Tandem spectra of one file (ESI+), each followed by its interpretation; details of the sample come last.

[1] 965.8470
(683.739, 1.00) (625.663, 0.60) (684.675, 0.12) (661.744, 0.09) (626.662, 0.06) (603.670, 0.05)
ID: Tentative composition C61H114NaO6+. tR 1816 s.
Peaks: 625.663 C45H85+

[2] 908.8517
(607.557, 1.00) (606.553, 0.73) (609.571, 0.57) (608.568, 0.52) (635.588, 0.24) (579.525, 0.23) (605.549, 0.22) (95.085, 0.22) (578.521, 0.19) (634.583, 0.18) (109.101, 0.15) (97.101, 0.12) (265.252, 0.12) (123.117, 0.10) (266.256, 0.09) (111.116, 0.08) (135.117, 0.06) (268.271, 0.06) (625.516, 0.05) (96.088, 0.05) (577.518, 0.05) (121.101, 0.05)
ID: Tentative composition C57H112NO6+. The selected precursor is its M+2 isotope peak. tR 1772 s.

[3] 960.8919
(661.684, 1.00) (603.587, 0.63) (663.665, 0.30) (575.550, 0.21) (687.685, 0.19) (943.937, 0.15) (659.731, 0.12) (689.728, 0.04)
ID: Tentative composition C61H118NO6+. tR 1829 s.
Peaks: 663.665 C44H87O3+; 661.684 C45H89O2+

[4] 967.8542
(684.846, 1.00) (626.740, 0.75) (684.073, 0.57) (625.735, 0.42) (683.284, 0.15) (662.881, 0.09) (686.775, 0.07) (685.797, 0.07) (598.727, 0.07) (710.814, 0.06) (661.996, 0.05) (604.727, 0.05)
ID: Tentative composition C61H114NaO6+. The selected precursor is its M+2 isotope peak. tR 1825 s.

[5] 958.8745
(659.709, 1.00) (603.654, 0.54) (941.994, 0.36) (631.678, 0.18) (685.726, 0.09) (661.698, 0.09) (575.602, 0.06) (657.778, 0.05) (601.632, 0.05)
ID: The ion is C61H116NO6+. A better scan would help confirm this. tR 1769 s.

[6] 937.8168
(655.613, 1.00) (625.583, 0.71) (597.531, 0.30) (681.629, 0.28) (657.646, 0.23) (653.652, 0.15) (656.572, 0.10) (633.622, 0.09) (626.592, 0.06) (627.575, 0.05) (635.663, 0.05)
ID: The ion is C59H110NaO6+. A better scan would help confirm this. tR 1778 s.

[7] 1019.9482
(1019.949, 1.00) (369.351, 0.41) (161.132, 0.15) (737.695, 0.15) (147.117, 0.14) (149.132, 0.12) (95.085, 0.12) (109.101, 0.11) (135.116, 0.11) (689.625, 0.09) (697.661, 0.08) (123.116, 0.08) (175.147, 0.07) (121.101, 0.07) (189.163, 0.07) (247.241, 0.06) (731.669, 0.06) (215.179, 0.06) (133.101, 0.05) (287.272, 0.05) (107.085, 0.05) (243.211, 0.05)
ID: Likely formula C72H122O2 ([M+H]+, ion C72H123O2+). A better scan would help confirm this. tR 1768 s.
Peaks: 1019.949 precursor; 737.695 C54H89+; 731.669 C51H87O2+; 697.661 C51H85+; 369.351 C27H45+; 287.272 C21H35+; 247.241 C18H31+; 243.211 C18H27+; 215.179 C16H23+; 189.163 C14H21+; 175.147 C13H19+; 161.132 C12H17+; 149.132 C11H17+; 147.117 C11H15+; 135.116 C10H15+; 133.101 C10H13+; 123.116 C9H15+; 121.101 C9H13+; 109.101 C8H13+; 107.085 C8H11+; 95.085 C7H11+
Ranked candidates for C72H122O2 [M+H]+: CC(C)CCCC(C)C1CCC2C3CC=C4CC(CCCCCCCCC=CCCCCCCCC(=O)OC5CCC6(C)C(=CCC7C6CCC6(C)C(C(C)CCCC(C)C)CCC76)C5)CCC4(C)C3CCC12C 0.25; something else 0.75

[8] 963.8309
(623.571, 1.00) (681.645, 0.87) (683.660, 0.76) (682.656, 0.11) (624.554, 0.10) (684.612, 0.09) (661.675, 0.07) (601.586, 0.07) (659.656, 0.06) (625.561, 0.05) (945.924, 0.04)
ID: The ion is C61H112NaO6+. A better scan would help confirm this. tR 1775 s.

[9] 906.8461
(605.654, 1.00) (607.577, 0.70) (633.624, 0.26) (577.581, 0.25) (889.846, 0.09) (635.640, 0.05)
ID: Tentative composition C57H112NO6+. A better scan would help confirm this. tR 1781 s.

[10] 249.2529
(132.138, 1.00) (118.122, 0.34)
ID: By mass alone: 132.138 C7H18NO+, 118.122 C6H16NO+. Formula: undetermined. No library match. tR 1791 s.

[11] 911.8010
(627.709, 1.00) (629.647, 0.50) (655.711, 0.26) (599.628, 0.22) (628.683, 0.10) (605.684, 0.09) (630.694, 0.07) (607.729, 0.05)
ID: The ion is C57H108NaO6+. A better scan would help confirm this. tR 1770 s.

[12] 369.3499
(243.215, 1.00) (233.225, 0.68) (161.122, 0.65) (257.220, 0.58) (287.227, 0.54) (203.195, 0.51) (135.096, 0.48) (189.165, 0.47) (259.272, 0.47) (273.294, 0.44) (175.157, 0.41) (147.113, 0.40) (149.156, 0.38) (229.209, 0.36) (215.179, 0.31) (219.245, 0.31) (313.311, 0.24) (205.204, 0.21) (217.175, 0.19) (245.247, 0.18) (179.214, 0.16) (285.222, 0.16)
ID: Tentative composition C27H45+. A better scan would help confirm this. Some main peaks are unassigned, so the spectrum may be mixed. tR 1772 s.

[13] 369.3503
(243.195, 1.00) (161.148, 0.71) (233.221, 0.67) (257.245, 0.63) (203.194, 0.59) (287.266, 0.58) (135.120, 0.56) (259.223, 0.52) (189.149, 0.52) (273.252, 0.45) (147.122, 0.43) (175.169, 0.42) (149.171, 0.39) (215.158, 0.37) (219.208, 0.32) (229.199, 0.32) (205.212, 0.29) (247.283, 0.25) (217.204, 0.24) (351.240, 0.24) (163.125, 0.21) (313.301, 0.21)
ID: The ion is C27H45+. A better scan would help confirm this. Some main peaks are unassigned, so the spectrum may be mixed. tR 1793 s.

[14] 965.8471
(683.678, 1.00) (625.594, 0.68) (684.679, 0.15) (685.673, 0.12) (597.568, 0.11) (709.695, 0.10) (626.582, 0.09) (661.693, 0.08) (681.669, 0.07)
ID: The ion is C61H114NaO6+. A better scan would help confirm this. tR 1826 s.

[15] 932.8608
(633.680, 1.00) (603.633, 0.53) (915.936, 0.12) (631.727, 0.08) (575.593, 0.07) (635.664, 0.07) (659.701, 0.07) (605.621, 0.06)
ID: Tentative composition C59H114NO6+. A better scan would help confirm this. tR 1774 s.

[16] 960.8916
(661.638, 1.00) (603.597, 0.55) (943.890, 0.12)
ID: Tentative composition C61H118NO6+. tR 1820 s.
Peaks: 943.890 C61H117NO5+•

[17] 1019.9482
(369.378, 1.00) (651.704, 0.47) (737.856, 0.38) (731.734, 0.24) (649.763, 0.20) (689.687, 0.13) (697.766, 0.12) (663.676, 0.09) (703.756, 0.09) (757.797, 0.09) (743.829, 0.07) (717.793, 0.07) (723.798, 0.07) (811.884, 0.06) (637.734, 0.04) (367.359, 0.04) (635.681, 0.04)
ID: Tentative composition C72H123O2+. A better scan would help confirm this. Some main peaks are unassigned, so the spectrum may be mixed. tR 1768 s.

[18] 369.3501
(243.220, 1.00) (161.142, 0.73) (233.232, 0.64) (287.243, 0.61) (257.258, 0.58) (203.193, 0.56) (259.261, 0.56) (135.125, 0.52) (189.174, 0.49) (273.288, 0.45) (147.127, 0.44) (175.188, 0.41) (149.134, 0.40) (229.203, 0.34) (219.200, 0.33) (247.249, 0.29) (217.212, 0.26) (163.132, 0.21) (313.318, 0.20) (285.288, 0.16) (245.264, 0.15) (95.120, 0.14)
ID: The ion is C27H45+. A better scan would help confirm this. Some main peaks are unassigned, so the spectrum may be mixed. tR 1781 s.

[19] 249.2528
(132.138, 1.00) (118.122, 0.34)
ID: By mass alone: 132.138 C7H18NO+, 118.122 C6H16NO+. Formula: undetermined. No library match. tR 1798 s.

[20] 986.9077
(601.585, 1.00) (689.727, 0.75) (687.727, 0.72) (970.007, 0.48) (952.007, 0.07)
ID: Tentative composition C63H120NO6+. tR 1832 s.

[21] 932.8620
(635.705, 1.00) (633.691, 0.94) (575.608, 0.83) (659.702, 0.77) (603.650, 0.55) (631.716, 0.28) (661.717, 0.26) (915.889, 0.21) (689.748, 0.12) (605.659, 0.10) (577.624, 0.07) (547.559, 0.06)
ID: Tentative composition C59H114NO6+. tR 1784 s.
Peaks: 659.702 C46H91O+; 635.705 C44H91O+; 633.691 C44H89O+; 605.659 C42H85O+

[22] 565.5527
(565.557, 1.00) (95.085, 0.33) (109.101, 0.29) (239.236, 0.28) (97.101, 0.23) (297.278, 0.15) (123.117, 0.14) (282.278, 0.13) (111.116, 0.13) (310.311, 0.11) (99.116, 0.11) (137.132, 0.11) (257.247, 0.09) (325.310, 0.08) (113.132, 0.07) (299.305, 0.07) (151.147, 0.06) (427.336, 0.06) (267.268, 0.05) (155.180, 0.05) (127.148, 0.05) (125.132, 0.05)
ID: Candidate ion formulas, none certain: C37H73O3+ (score 0.73, explains 79%). If right, neutral C37H72O3, [M+H]+. Assuming C37H73O3+: fragments: 325.310 C21H41O2+, 297.278 C19H37O2+, 267.268 C18H35O+, 257.247 C16H33O2+, 239.236 C16H31O+, 155.180 C11H23+, 151.147 C11H19+, 137.132 C10H17+, 127.148 C9H19+, 125.132 C9H17+, 123.117 C9H15+, 113.132 C8H17+, 111.116 C8H15+, 109.101 C8H13+, 99.116 C7H15+, 97.101 C7H13+, 95.085 C7H11+. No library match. tR 1806 s.

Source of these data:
Source: Homo sapiens
Acquired on: LTQ Velos ETD
Method: LC-MS/MS lipidomics positive mode
Clinical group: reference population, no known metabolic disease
Material: blood plasma
Title: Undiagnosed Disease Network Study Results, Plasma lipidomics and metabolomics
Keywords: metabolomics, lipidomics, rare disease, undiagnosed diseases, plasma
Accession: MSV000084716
